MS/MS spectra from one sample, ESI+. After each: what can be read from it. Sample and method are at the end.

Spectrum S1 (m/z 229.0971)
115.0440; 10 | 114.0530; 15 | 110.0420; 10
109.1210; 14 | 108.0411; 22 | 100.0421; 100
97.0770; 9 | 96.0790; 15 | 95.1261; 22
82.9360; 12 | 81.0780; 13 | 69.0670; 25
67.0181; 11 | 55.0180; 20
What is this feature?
Unknown. RT 681 s.

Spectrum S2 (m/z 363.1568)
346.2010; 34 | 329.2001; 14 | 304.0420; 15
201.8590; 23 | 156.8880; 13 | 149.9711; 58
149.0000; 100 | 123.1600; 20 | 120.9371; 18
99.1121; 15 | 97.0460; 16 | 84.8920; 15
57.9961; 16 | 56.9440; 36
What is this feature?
Ion formula probably C21H24NaO4+. Another ion of the same compound would help confirm this. Some main peaks are unassigned, so the spectrum may be mixed. RT 681 s.

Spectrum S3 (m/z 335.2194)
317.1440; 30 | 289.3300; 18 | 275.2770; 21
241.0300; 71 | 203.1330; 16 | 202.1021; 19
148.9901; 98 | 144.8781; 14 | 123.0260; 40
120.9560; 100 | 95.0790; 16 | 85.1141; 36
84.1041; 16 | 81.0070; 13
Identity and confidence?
Ion formula probably C18H32NaO4+. Another ion of the same compound would help confirm this. RT 682 s.

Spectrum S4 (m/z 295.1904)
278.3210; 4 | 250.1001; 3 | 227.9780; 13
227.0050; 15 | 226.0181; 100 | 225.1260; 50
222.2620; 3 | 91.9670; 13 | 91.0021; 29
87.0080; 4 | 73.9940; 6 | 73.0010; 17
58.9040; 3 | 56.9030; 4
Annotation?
Ion formula probably C17H27O4+. Some main peaks are unassigned, so the spectrum may be mixed. RT 682 s.

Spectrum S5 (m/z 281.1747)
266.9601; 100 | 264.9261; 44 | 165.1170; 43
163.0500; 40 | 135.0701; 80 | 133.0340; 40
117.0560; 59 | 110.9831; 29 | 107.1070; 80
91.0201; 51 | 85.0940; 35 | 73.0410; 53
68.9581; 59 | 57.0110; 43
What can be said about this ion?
Ion formula probably C16H25O4+. A better scan would help confirm this. Some main peaks are unassigned, so the spectrum may be mixed. RT 682 s.

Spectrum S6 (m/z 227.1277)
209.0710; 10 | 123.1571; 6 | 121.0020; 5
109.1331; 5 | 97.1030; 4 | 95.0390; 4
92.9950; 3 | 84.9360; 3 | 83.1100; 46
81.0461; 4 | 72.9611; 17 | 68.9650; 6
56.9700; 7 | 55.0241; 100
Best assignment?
The ion is C12H19O4+. A better scan would help confirm this. Some main peaks are unassigned, so the spectrum may be mixed. RT 682 s.

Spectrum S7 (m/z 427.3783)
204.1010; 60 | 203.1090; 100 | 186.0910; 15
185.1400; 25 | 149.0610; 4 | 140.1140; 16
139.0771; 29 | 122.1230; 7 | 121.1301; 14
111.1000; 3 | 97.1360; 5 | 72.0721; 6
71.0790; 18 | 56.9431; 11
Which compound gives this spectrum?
The ion is C26H51O4+. A better scan would help confirm this. Some main peaks are unassigned, so the spectrum may be mixed. RT 682 s.

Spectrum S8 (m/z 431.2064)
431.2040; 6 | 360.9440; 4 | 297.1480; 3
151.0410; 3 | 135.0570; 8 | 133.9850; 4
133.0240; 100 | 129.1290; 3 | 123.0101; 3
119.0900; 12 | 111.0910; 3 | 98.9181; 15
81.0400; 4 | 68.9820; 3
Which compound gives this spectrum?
The ion is C24H31O7+. A better scan would help confirm this. Some main peaks are unassigned, so the spectrum may be mixed. RT 682 s.

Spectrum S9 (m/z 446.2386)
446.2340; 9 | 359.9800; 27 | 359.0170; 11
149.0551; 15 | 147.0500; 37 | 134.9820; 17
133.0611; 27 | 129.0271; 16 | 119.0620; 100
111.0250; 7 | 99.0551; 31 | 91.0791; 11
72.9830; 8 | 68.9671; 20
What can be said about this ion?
Ion formula probably C21H36NO9+. A better scan would help confirm this. Some main peaks are unassigned, so the spectrum may be mixed. RT 682 s.

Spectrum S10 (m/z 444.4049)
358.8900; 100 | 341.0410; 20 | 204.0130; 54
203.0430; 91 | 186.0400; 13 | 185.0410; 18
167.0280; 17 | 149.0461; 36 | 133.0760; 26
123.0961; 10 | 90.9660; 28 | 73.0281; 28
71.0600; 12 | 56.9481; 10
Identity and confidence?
Ion formula probably C26H54NO4+. Some main peaks are unassigned, so the spectrum may be mixed. RT 683 s.

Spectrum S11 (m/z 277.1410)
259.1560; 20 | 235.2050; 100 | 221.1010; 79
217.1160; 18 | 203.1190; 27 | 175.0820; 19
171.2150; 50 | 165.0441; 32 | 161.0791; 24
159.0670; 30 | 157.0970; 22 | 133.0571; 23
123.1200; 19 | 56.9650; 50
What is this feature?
No annotation. RT 683 s.

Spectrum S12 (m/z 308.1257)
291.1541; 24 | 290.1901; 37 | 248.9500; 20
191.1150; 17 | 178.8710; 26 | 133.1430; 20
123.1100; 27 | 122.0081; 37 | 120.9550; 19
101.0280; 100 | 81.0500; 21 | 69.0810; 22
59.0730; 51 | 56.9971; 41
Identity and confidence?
Ion formula probably C17H19NNaO3+. Another ion of the same compound would help confirm this. RT 683 s.

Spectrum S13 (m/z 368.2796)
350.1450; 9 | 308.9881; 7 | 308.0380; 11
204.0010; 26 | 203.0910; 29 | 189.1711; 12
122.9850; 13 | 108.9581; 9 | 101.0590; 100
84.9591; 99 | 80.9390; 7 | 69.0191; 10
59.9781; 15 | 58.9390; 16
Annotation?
The ion is C21H38NO4+. RT 683 s.

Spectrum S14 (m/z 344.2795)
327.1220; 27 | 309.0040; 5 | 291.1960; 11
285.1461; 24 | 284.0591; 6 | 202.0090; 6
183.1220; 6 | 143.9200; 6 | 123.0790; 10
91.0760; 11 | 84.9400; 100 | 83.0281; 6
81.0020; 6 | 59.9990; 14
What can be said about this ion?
Ion formula probably C19H38NO4+. Some main peaks are unassigned, so the spectrum may be mixed. RT 683 s.

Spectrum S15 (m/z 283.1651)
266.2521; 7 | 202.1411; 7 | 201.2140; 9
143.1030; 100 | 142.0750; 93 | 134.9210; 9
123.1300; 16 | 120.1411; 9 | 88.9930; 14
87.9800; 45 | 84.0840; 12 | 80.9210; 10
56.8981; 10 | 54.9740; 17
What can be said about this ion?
Ion formula probably C14H23N2O4+. A better scan would help confirm this. RT 683 s.

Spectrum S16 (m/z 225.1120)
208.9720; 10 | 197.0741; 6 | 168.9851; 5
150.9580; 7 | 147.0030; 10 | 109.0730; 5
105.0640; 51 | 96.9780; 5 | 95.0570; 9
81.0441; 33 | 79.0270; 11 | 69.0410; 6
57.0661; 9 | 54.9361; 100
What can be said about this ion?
The ion is C12H17O4+. A better scan would help confirm this. RT 684 s.

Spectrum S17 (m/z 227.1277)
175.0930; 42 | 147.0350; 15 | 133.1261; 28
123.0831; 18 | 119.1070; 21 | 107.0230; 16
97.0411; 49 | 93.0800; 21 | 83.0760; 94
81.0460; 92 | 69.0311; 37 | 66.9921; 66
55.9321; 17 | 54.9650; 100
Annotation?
Ion formula probably C12H19O4+. Some main peaks are unassigned, so the spectrum may be mixed. RT 684 s.

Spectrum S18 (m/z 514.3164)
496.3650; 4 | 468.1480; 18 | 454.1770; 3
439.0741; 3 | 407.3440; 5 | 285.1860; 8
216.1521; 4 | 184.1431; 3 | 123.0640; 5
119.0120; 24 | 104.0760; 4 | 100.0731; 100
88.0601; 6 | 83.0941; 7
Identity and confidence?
Ion formula probably C30H44NO6+. A better scan would help confirm this. RT 684 s.

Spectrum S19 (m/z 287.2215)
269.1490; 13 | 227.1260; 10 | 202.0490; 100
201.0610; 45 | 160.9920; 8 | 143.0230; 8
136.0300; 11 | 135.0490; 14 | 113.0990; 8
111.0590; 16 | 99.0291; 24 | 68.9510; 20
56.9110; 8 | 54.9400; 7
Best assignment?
Ion formula probably C16H31O4+. Some main peaks are unassigned, so the spectrum may be mixed. RT 684 s.

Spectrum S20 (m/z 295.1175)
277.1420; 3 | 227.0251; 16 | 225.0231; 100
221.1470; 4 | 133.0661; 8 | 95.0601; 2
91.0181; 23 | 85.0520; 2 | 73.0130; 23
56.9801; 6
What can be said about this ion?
Reads as siloxane background ion. A better scan would help confirm this. Estimated probability 0.93. RT 685 s.

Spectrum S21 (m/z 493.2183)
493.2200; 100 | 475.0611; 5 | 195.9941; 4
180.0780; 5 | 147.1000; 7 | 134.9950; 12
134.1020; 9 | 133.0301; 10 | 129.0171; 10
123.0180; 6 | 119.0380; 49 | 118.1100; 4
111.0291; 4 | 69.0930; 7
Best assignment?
No confident match or formula. RT 685 s.

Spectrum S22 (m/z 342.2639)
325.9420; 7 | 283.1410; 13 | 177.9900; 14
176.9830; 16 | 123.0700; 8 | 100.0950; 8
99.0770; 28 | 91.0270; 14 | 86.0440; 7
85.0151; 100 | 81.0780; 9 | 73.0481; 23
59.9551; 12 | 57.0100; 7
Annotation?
Ion formula probably C19H36NO4+. Estimated probability 0.69. RT 685 s.

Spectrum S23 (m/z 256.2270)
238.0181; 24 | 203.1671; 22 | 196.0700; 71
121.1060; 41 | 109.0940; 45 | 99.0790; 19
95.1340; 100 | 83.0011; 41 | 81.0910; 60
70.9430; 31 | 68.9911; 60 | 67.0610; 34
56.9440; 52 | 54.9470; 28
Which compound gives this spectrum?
Ion formula probably C15H30NO2+. Some main peaks are unassigned, so the spectrum may be mixed. RT 685 s.

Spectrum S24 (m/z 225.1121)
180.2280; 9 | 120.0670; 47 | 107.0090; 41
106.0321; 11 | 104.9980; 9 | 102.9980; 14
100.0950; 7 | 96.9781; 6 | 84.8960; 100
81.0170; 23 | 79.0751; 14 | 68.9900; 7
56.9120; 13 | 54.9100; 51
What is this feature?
The ion is C12H17O4+. A better scan would help confirm this. Some main peaks are unassigned, so the spectrum may be mixed. RT 685 s.

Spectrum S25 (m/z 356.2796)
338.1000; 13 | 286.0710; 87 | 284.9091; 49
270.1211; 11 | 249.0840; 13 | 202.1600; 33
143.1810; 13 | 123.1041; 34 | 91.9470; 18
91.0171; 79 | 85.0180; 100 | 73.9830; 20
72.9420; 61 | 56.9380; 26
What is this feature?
Ion formula probably C20H38NO4+. Some main peaks are unassigned, so the spectrum may be mixed. RT 685 s.

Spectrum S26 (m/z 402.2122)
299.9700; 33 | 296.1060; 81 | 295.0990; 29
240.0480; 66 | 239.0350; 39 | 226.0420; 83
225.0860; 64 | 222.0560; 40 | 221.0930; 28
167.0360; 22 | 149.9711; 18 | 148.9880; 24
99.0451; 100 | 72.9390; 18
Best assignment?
Reads as siloxane background ion. A better scan would help confirm this. Estimated probability 0.93. RT 685 s.

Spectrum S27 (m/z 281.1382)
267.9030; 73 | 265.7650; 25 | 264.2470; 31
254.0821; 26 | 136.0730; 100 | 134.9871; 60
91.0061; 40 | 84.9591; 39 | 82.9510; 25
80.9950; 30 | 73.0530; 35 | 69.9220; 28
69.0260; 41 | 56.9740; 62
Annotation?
Ion formula probably C15H21O5+. Some main peaks are unassigned, so the spectrum may be mixed. RT 685 s.

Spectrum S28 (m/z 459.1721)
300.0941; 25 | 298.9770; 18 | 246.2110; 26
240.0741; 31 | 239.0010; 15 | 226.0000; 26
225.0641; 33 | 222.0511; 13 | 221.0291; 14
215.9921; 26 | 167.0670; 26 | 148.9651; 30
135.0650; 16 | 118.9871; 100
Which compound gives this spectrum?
Mass differences fit C12H20O10 to 135.0650. RT 685 s.

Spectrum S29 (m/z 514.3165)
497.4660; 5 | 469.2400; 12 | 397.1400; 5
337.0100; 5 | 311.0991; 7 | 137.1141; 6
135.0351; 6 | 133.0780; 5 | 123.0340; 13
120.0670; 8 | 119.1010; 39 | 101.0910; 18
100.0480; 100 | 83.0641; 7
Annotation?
Ion formula probably C30H44NO6+. A better scan would help confirm this. Some main peaks are unassigned, so the spectrum may be mixed. RT 685 s.

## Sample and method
Sample origin: Homo sapiens
Mass spectrometer: Orbitrap Eclipse
Study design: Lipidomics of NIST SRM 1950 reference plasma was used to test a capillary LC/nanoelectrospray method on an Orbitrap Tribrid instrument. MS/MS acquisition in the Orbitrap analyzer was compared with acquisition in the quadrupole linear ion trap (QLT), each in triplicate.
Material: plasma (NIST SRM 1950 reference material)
Method: MS/MS in quadrupole linear ion trap
Project: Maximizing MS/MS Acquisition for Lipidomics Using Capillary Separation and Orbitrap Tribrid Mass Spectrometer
